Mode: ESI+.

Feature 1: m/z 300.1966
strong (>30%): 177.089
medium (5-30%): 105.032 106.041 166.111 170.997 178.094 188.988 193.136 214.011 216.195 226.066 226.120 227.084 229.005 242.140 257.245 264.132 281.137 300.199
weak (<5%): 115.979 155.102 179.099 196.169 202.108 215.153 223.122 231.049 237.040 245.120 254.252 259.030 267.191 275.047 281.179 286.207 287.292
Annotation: Best ion formula, uncertain: C19H26NO2+. tR 2.4 min.
Structure candidates for C19H27NO3 [M+H-H2O]+, most likely first: Tetrabenazine, COc1cc2c(cc1OC)C1CC(=O)C(CC(C)C)CN1CC2 0.10 | not listed 0.90
Peak formulas, by exact mass: 226.120 C15H16NO+ | 196.169 C12H22NO+ | 177.089 C11H13O2+ | 105.032 C7H5O+

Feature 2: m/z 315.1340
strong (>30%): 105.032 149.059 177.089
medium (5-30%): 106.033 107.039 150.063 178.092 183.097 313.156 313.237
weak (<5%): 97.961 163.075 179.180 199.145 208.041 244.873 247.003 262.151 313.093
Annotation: Best ion formula, uncertain: C17H19N2O4+. tR 1.4 min.
Peak formulas, by exact mass: 199.145 C15H19+ | 177.089 C11H13O2+ | 163.075 C10H11O2+ | 149.059 C9H9O2+ | 105.032 C7H5O+

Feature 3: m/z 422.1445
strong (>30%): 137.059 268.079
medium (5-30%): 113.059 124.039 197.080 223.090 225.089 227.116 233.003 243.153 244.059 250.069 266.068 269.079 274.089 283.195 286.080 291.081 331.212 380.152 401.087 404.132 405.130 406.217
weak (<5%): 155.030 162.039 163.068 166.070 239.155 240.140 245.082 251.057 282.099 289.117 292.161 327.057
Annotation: Best ion formula, uncertain: C20H24NO9+. tR 2.5 min.
Peak formulas, by exact mass: 404.132 C20H22NO8+ | 282.099 C13H16NO6+ | 274.089 C11H16NO7+ | 269.079 C16H13O4+ | 268.079 C12H14NO6+ | 251.057 C12H11O6+ | 250.069 C12H12NO5+ | 244.059 C13H10NO4+ | 240.140 C16H18NO+ | 225.089 C15H13O2+ | 197.080 C10H13O4+ | 166.070 C5H12NO5+ | 162.039 C5H8NO5+ | 137.059 C8H9O2+ | 124.039 C6H6NO2+ | 113.059 C6H9O2+

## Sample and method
Source: Homo sapiens
Instrument: maXis
Material: skin swab
Project: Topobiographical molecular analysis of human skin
